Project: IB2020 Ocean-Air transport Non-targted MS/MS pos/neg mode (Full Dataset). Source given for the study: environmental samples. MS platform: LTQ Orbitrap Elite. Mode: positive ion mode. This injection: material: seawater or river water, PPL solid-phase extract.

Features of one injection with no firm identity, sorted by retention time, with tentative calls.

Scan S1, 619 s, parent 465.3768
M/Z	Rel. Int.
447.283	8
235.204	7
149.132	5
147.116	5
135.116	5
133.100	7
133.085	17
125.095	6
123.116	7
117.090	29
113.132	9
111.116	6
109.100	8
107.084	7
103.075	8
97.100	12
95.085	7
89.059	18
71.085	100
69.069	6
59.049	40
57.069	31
Likely formula C25H52O7 ([M+H]+, ion C25H53O7+). Class: Organooxygen compounds. Estimated probability 0.85.
Annotated peaks: 57.069 = C4H9+ | 59.049 = C3H7O+ | 69.069 = C5H9+ | 71.085 = C5H11+ | 95.085 = C7H11+ | 97.100 = C7H13+ | 103.075 = C5H11O2+ | 107.084 = C8H11+ | 109.100 = C8H13+ | 111.116 = C8H15+ | 113.132 = C8H17+ | 117.090 = C6H13O2+ | 123.116 = C9H15+ | 125.095 = C8H13O+ | 133.100 = C10H13+ | 135.116 = C10H15+ | 147.116 = C11H15+ | 149.132 = C11H17+ | 235.204 = C16H27O+

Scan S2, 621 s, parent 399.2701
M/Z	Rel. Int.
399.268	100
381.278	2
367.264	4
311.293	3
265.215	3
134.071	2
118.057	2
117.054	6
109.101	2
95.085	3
Likely formula C20H40O6 ([M+Na]+, ion C20H40NaO6+). Another ion of the same compound would help confirm this. Estimated probability 0.82.
Annotated peaks: 95.085 = C7H11+ | 109.101 = C8H13+ | 117.054 = C5H9O3+ | 134.071 = C9H10O+• | 265.215 = C17H29O2+ | 399.268 = C20H40NaO6+ (precursor)

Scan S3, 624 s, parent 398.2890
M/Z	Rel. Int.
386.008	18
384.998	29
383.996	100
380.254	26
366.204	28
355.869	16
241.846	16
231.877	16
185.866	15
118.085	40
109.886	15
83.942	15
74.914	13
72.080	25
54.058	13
Ion formula probably C22H40NO5+. This scan alone may not settle the call.

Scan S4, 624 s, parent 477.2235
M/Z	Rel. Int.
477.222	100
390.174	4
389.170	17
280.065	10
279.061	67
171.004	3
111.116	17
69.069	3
Tentatively CC(C)C(=O)OCC(C)(C)C(OC(=O)c1ccccc1C(=O)OCc1ccccc1)C(C)C or a related isomer (C27H34O6, [M+Na]+). Class: Benzene and substituted derivatives. Estimated probability 0.56.
Annotated peaks: 69.069 = C5H9+ | 111.116 = C8H15+ | 279.061 = C15H12NaO4+ | 389.170 = C23H26NaO4+ | 477.222 = C27H34NaO6+ (precursor)
Ranked candidates for C27H34O6 [M+Na]+: CC(C)C(=O)OCC(C)(C)C(OC(=O)c1ccccc1C(=O)OCc1ccccc1)C(C)C (56%) | CCCC(=O)OCC(C)(C)C(OC(=O)c1ccccc1C(=O)OCc1ccccc1)C(C)C (8%) | CC(C)C(=O)OC(C(C)C)C(C)(C)COC(=O)c1ccccc1C(=O)OCc1ccccc1 (in silico) (3%) | none of these (33%)

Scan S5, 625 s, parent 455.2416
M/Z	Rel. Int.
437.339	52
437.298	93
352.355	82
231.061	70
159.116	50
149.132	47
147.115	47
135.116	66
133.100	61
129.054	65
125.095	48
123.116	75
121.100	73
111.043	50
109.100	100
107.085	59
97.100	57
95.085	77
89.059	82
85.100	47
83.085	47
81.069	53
Ion formula probably C27H35O6+. This scan alone may not settle the call. Estimated probability 0.82.
Annotated peaks: 81.069 = C6H9+ | 83.085 = C6H11+ | 85.100 = C6H13+ | 95.085 = C7H11+ | 97.100 = C7H13+ | 107.085 = C8H11+ | 109.100 = C8H13+ | 111.043 = C6H7O2+ | 121.100 = C9H13+ | 123.116 = C9H15+ | 125.095 = C8H13O+ | 129.054 = C6H9O3+ | 133.100 = C10H13+ | 135.116 = C10H15+ | 147.115 = C11H15+ | 149.132 = C11H17+ | 159.116 = C12H15+

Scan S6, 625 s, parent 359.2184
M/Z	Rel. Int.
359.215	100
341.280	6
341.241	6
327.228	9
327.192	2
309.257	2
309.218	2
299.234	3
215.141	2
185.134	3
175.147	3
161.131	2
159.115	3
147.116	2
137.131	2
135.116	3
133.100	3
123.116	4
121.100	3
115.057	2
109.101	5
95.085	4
Mass differences fit CH4O to 327.192. Low-mass fragments fit 161.131 C12H17+, 159.115 C12H15+, 147.116 C11H15+, 137.131 C10H17+, 135.116 C10H15+, 133.100 C10H13+, 123.116 C9H15+, 121.100 C9H13+, 109.101 C8H13+, 95.085 C7H11+.

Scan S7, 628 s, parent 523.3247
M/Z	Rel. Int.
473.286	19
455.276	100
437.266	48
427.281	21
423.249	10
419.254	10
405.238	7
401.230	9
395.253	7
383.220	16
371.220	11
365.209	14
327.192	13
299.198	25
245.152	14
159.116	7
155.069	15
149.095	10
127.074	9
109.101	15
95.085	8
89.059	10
Likely formula C29H46O8 ([M+H]+, ion C29H47O8+). Estimated probability 0.87.
Annotated peaks: 95.085 = C7H11+ | 109.101 = C8H13+ | 127.074 = C7H11O2+ | 149.095 = C10H13O+ | 155.069 = C8H11O3+ | 159.116 = C12H15+ | 245.152 = C16H21O2+ | 299.198 = C20H27O2+ | 419.254 = C28H35O3+ | 427.281 = C27H39O4+ | 437.266 = C28H37O4+ | 455.276 = C28H39O5+ | 473.286 = C28H41O6+

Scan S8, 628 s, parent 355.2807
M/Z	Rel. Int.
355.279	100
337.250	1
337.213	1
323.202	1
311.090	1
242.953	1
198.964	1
Ion formula probably C19H40NaO4+. Another ion of the same compound would help confirm this.

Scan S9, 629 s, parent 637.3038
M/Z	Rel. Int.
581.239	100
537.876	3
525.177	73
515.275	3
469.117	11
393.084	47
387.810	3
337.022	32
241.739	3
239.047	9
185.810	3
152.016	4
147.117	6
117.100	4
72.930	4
Tentatively CC(C)(C)c1ccc(OP2(=O)OCC3(CO2)COP(=O)(Oc2ccc(C(C)(C)C)cc2C(C)(C)C)OC3)c(C(C)(C)C)c1 (C33H50O8P2, [M+H]+). This scan alone may not settle the call. Estimated probability 0.60.
Annotated peaks: 337.022 = C11H15O8P2+ | 393.084 = C15H23O8P2+ | 525.177 = C25H35O8P2+ | 581.239 = C29H43O8P2+
Ranked candidates for C33H50O8P2 [M+H]+: CC(C)(C)c1ccc(OP2(=O)OCC3(CO2)COP(=O)(Oc2ccc(C(C)(C)C)cc2C(C)(C)C)OC3)c(C(C)(C)C)c1 (60%) | none of these (40%)

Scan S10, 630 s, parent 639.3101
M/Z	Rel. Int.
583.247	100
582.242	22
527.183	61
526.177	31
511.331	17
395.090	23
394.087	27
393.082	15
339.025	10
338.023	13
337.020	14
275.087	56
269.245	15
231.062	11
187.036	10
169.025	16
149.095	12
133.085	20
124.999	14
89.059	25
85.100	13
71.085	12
Ion formula probably C33H51O8P2+. The selected precursor is its M+2 isotope peak.

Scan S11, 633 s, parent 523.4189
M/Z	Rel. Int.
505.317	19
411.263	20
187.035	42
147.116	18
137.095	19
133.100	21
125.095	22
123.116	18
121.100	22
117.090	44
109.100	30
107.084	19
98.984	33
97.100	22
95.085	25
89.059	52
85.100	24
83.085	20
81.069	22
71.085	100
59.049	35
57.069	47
Likely formula C28H58O8 ([M+H]+, ion C28H59O8+). Class: Organooxygen compounds. This scan alone may not settle the call. Estimated probability 0.91.
Annotated peaks: 57.069 = C4H9+ | 59.049 = C3H7O+ | 71.085 = C5H11+ | 81.069 = C6H9+ | 83.085 = C6H11+ | 85.100 = C6H13+ | 95.085 = C7H11+ | 97.100 = C7H13+ | 107.084 = C8H11+ | 109.100 = C8H13+ | 117.090 = C6H13O2+ | 121.100 = C9H13+ | 123.116 = C9H15+ | 125.095 = C8H13O+ | 133.100 = C10H13+ | 137.095 = C9H13O+ | 147.116 = C11H15+
Ranked candidates for C28H58O8 [M+H]+: CCCCCCCCCCCCCCOCCOCCOCCOCCOCCOCCOCCO (43%) | none of these (57%)

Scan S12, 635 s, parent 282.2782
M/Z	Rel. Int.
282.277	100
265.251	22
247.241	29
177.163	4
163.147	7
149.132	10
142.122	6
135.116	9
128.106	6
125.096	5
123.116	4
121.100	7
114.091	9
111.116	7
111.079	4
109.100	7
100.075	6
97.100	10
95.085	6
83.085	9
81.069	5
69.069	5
A weak lead: FA 18:1 amide, C18H35NO, [M+H]+. Estimated probability 0.51.
Annotated peaks: 69.069 = C5H9+ | 81.069 = C6H9+ | 83.085 = C6H11+ | 95.085 = C7H11+ | 97.100 = C7H13+ | 100.075 = C5H10NO+ | 109.100 = C8H13+ | 111.079 = C7H11O+ | 111.116 = C8H15+ | 114.091 = C6H12NO+ | 121.100 = C9H13+ | 123.116 = C9H15+ | 125.096 = C8H13O+ | 128.106 = C7H14NO+ | 135.116 = C10H15+ | 142.122 = C8H16NO+ | 149.132 = C11H17+ | 247.241 = C18H31+ | 265.251 = C18H33O+ | 282.277 = C18H36NO+ (precursor)

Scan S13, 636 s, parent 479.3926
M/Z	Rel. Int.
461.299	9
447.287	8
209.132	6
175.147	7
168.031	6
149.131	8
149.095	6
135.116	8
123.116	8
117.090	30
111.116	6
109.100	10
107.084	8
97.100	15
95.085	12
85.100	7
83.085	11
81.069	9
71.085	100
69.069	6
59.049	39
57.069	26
Likely formula C26H54O7 ([M+H]+, ion C26H55O7+). Class: Organooxygen compounds. Estimated probability 0.89.
Annotated peaks: 57.069 = C4H9+ | 59.049 = C3H7O+ | 69.069 = C5H9+ | 71.085 = C5H11+ | 81.069 = C6H9+ | 83.085 = C6H11+ | 85.100 = C6H13+ | 95.085 = C7H11+ | 97.100 = C7H13+ | 107.084 = C8H11+ | 109.100 = C8H13+ | 111.116 = C8H15+ | 117.090 = C6H13O2+ | 123.116 = C9H15+ | 135.116 = C10H15+ | 149.095 = C10H13O+ | 149.131 = C11H17+ | 175.147 = C13H19+
Ranked candidates for C26H54O7 [M+H]+: CCCCCCCCOCC(C)OCC(C)OCC(C)OCC(C)OCC(C)OCC(C)O (in silico) (10%) | CCCCC(CC)COCC(C)OCC(C)OCC(C)OCC(C)OCC(C)OCC(C)O (in silico) (7%) | CCCCCCCCOC(C)COC(C)COC(C)COC(C)COC(C)COC(C)CO (5%) | none of these (78%)

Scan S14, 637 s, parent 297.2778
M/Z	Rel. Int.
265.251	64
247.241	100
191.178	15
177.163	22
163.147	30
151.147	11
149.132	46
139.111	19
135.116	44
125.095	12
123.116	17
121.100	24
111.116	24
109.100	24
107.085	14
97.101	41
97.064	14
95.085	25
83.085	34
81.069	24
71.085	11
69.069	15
Likely formula C19H36O2 ([M+H]+, ion C19H37O2+). Estimated probability 0.83.
Annotated peaks: 69.069 = C5H9+ | 71.085 = C5H11+ | 81.069 = C6H9+ | 83.085 = C6H11+ | 95.085 = C7H11+ | 97.064 = C6H9O+ | 97.101 = C7H13+ | 107.085 = C8H11+ | 109.100 = C8H13+ | 111.116 = C8H15+ | 121.100 = C9H13+ | 123.116 = C9H15+ | 125.095 = C8H13O+ | 135.116 = C10H15+ | 139.111 = C9H15O+ | 149.132 = C11H17+ | 151.147 = C11H19+ | 163.147 = C12H19+ | 247.241 = C18H31+ | 265.251 = C18H33O+

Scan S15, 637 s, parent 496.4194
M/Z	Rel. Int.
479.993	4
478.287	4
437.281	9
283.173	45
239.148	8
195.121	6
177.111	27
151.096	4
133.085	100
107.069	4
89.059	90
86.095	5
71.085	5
Likely formula C26H54O7 ([M+NH4]+, ion C26H58NO7+). Class: Organooxygen compounds. Estimated probability 0.90.
Annotated peaks: 71.085 = C5H11+ | 195.121 = C8H19O5+ | 239.148 = C10H23O6+ | 283.173 = C12H27O7+
Ranked candidates for C26H54O7 [M+NH4]+: 3,6,9,12,15,18-Hexaoxadotriacontan-1-ol, CCCCCCCCCCCCCCOCCOCCOCCOCCOCCOCCO (30%) | CCCCCCCCCCCCC(C)OCCOCCOCCOCCOCCOCCO (in silico) (7%) | none of these (63%)

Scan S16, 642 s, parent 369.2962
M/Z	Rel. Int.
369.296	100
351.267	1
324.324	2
Composition C20H42NaO4+; not identified further. Another ion of the same compound would help confirm this.

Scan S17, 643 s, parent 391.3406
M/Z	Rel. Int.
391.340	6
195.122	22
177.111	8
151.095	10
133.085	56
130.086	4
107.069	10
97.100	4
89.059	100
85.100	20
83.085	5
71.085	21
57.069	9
Tentatively 2-[2-[2-(2-tetradecoxyethoxy)ethoxy]ethoxy]ethanol, CCCCCCCCCCCCCCOCCOCCOCCOCCO or a related isomer (C22H46O5, [M+H]+). Class: Organooxygen compounds. Estimated probability 0.64.
Annotated peaks: 57.069 = C4H9+ | 71.085 = C5H11+ | 83.085 = C6H11+ | 85.100 = C6H13+ | 97.100 = C7H13+ | 107.069 = C4H11O3+ | 151.095 = C6H15O4+ | 195.122 = C8H19O5+ | 391.340 = C22H47O5+ (precursor)
Ranked candidates for C22H46O5 [M+H]+: 2-[2-[2-(2-tetradecoxyethoxy)ethoxy]ethoxy]ethanol, CCCCCCCCCCCCCCOCCOCCOCCOCCO (64%) | none of these (36%)

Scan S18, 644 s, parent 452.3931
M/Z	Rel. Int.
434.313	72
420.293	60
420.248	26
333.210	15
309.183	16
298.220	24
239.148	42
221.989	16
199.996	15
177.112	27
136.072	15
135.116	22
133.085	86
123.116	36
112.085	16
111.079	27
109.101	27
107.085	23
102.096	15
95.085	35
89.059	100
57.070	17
Likely formula C24H50O6 ([M+NH4]+, ion C24H54NO6+). Class: Organooxygen compounds. Estimated probability 0.75.
Annotated peaks: 57.070 = C4H9+ | 95.085 = C7H11+ | 107.085 = C8H11+ | 109.101 = C8H13+ | 111.079 = C7H11O+ | 123.116 = C9H15+ | 135.116 = C10H15+ | 239.148 = C10H23O6+
Ranked candidates for C24H50O6 [M+NH4]+: CCCCCCCCCCCCCCOCCOCCOCCOCCOCCO (38%) | CCCCCCCCOCCOCCOCCOCCOCCOCCCCCC (12%) | none of these (50%)

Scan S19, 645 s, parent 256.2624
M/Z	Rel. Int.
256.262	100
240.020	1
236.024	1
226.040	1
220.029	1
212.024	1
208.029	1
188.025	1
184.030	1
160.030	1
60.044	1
Ion formula probably C16H34NO+. This scan alone may not settle the call.

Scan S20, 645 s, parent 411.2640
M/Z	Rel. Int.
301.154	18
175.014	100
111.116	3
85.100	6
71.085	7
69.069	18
Low-mass fragments fit 85.100 C6H13+, 71.085 C5H11+, 69.069 C5H9+. Candidate ion formulas, none certain: C23H40O4P+, score 0.18.

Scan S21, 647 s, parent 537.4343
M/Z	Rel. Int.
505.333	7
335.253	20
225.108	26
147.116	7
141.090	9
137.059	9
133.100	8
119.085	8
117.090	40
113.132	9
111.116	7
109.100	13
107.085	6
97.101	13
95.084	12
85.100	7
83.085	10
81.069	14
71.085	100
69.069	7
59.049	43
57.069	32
Likely formula C29H60O8 ([M+H]+, ion C29H61O8+). Estimated probability 0.81.
Annotated peaks: 57.069 = C4H9+ | 59.049 = C3H7O+ | 69.069 = C5H9+ | 71.085 = C5H11+ | 81.069 = C6H9+ | 83.085 = C6H11+ | 85.100 = C6H13+ | 95.084 = C7H11+ | 97.101 = C7H13+ | 107.085 = C8H11+ | 109.100 = C8H13+ | 111.116 = C8H15+ | 113.132 = C8H17+ | 117.090 = C6H13O2+ | 119.085 = C9H11+ | 133.100 = C10H13+ | 137.059 = C8H9O2+ | 141.090 = C8H13O2+ | 147.116 = C11H15+
Ranked candidates for C29H60O8 [M+H]+: CCCCCCCCOCC(C)OCC(C)OCC(C)OCC(C)OCC(C)OCC(C)OCC(C)O (in silico) (16%) | none of these (84%)

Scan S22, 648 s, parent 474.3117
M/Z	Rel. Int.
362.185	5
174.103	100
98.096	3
Ion formula probably C28H45NO3P+. Class: Benzene and substituted derivatives. This scan alone may not settle the call. Estimated probability 0.71.
Annotated peaks: 362.185 = C20H29NO3P+
Ranked candidates for C28H44NO3P [M+H]+: CC(C)(C)c1ccc(OP(N)(=O)Oc2ccc(C(C)(C)C)cc2C(C)(C)C)c(C(C)(C)C)c1 (in silico) (11%) | none of these (89%)
